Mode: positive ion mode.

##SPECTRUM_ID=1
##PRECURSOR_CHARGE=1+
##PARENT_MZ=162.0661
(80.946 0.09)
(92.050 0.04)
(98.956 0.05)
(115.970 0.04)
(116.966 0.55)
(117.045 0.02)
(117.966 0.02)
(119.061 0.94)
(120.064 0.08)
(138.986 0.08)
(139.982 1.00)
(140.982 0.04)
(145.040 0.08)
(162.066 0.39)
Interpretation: Likely formula C8H7N3O ([M+H]+, ion C8H8N3O+). Some main peaks are unassigned, so the spectrum may be mixed. Eluted at 118 s.

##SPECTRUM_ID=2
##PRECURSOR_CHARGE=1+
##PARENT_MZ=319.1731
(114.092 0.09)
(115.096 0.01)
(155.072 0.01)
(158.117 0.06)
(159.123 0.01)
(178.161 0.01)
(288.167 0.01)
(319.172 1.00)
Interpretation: Composition C13H28NaO7+; not identified further. This ion alone may not settle the call. Eluted at 120 s.

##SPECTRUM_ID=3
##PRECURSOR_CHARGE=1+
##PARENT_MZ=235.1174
(83.050 0.12) "C5H7O+ (C5H12O5 lost)"
(86.097 0.08)
(89.060 0.07) "C4H9O2+ (C6H10O4 lost)"
(101.060 0.35) "C5H9O2+ (C5H10O4 lost)"
(102.093 0.07)
(111.044 0.42) "C6H7O2+ (C4H12O4 lost)"
(114.092 0.55)
(129.055 0.35) "C6H9O3+ (C4H10O3 lost)"
(147.067 0.11) "C6H11O4+ (C4H8O2 lost)"
(149.071 0.24)
(155.070 0.66)
(156.074 0.08)
(158.117 0.16)
(163.030 0.08)
(173.081 1.00)
(174.084 0.10)
(183.912 0.07)
(192.080 0.06)
(199.096 0.07) "C10H15O4+ (2 H2O lost)"
(201.923 0.09)
(203.938 0.08)
(208.102 0.15)
(213.923 0.32)
(214.085 0.07)
(217.107 0.48) "C10H17O5+ (H2O lost)"
(218.110 0.08)
(219.076 0.09)
(231.937 0.06)
Interpretation: [M+H]+ of C10H18O6; a weak lead is bis(2-hydroxyethyl) hexanedioate, O=C(CCCCC(=O)OCCO)OCCO or something close to it. Confidence 0.50. Eluted at 121 s.
Chance of each structure for C10H18O6 [M+H]+: bis(2-hydroxyethyl) hexanedioate, O=C(CCCCC(=O)OCCO)OCCO (16%); something else (84%)

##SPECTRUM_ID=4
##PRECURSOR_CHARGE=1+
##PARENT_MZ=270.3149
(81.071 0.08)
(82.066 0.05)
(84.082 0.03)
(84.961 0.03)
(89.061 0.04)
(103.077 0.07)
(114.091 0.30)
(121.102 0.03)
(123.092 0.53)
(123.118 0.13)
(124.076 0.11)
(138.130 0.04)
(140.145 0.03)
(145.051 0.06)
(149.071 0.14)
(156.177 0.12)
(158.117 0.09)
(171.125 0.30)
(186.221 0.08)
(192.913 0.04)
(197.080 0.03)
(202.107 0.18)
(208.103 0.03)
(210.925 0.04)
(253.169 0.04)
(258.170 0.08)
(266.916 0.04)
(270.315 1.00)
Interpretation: Best ion formula, uncertain: C18H40N+. This scan alone may not settle the call. Some main peaks are unassigned, so the spectrum may be mixed. Eluted at 121 s.

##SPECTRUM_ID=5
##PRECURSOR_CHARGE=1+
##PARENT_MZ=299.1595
(89.060 0.16) "C4H9O2+"
(103.076 0.02)
(106.065 0.06) "C7H8N+ (C7H15NO5 lost)"
(107.070 0.14) "C4H11O3+ (C10H12N2O2 lost)"
(108.068 0.04)
(109.076 0.02)
(114.092 0.11) "C6H12NO+ (C8H11NO4 lost)"
(123.092 0.93) "C7H11N2+ (C7H12O5 lost)"
(124.095 0.06)
(135.055 0.08) "C7H7N2O+ (C7H16O4 lost)"
(143.094 0.02)
(149.071 0.17) "C8H9N2O+ (C6H14O4 lost)"
(149.107 0.03)
(151.086 0.15) "C8H11N2O+ (C6H12O4 lost)"
(152.080 0.05)
(158.118 0.05) "C8H16NO2+ (C6H7NO3 lost)"
(175.086 0.32)
(176.090 0.04)
(192.076 0.03)
(193.097 1.00) "C10H13N2O2+ (C4H10O3 lost)"
(194.101 0.13)
(211.107 0.04) "C10H15N2O3+ (C4H8O2 lost)"
(214.059 0.20)
(237.123 0.19) "C12H17N2O3+ (C2H6O2 lost)"
(238.126 0.03)
(299.160 0.17) "precursor"
Interpretation: Best ion formula, uncertain: C14H23N2O5+. Confidence 0.81. Eluted at 121 s.

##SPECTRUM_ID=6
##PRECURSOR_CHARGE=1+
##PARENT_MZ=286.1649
(83.087 0.03)
(84.082 0.03)
(84.961 0.02)
(102.093 0.02)
(109.077 0.07)
(112.077 0.08) "C6H10NO+ (C8H14O4 lost)"
(114.092 1.00) "C6H12NO+ (C8H12O4 lost)"
(115.096 0.06)
(123.093 0.07)
(132.103 0.02)
(139.077 0.02)
(139.087 0.03)
(139.123 0.11)
(140.072 0.03)
(149.073 0.02)
(155.070 0.20)
(158.120 0.18)
(174.000 0.03)
(177.007 0.02)
(201.114 0.02)
(203.003 0.02)
(226.897 0.07)
(263.908 0.03)
(270.128 0.03)
(286.164 0.22) "precursor"
Interpretation: Best ion formula, uncertain: C14H24NO5+. Confidence 0.55. Eluted at 121 s.

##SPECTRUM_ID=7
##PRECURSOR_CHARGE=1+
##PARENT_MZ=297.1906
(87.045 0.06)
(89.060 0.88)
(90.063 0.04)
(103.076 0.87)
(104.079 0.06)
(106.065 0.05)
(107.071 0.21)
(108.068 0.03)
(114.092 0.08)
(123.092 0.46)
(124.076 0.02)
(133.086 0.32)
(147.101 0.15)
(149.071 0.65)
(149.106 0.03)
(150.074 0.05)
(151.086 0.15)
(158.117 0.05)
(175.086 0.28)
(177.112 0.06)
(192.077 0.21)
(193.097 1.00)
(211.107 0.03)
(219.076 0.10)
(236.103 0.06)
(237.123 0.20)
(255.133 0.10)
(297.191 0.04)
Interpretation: Composition C13H29O7+; not identified further. Some main peaks are unassigned, so the spectrum may be mixed. Eluted at 122 s.

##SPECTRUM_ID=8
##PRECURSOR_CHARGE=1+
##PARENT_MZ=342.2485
(86.097 0.03)
(87.044 0.03)
(89.060 0.21) "C4H9O2+"
(98.097 0.06)
(100.076 0.03)
(100.112 0.07)
(103.076 0.22) "C5H11O2+"
(112.076 0.12)
(114.092 0.71)
(123.092 0.09)
(133.086 0.16) "C6H13O3+"
(147.101 0.08) "C7H15O3+ (C8H21NO4 lost)"
(149.071 0.07)
(151.086 0.02)
(155.070 0.04)
(158.117 1.00) "C8H16NO2+ (C7H20O5 lost)"
(167.118 0.05)
(177.112 0.05) "C8H17O4+ (C7H19NO3 lost)"
(192.077 0.03)
(193.097 0.09)
(195.123 0.05) "C8H19O5+ (C7H17NO2 lost)"
(229.191 0.86)
(230.194 0.05)
(255.133 0.04)
(286.164 0.05)
(297.190 0.24) "C13H29O7+ (C2H7N lost)"
(298.194 0.04)
(342.248 0.10) "precursor"
Interpretation: Best ion formula, uncertain: C15H36NO7+. This scan alone may not settle the call. Confidence 0.79. Eluted at 123 s.

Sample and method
Sample origin: Homo sapiens
Acquired on: Q Exactive
Study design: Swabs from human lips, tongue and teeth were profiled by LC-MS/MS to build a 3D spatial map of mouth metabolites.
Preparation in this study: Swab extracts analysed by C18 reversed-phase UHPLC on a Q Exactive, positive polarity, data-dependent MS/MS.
Method: C18 RP-UHPLC, Q Exactive, positive mode
Material: mouth swab
Project: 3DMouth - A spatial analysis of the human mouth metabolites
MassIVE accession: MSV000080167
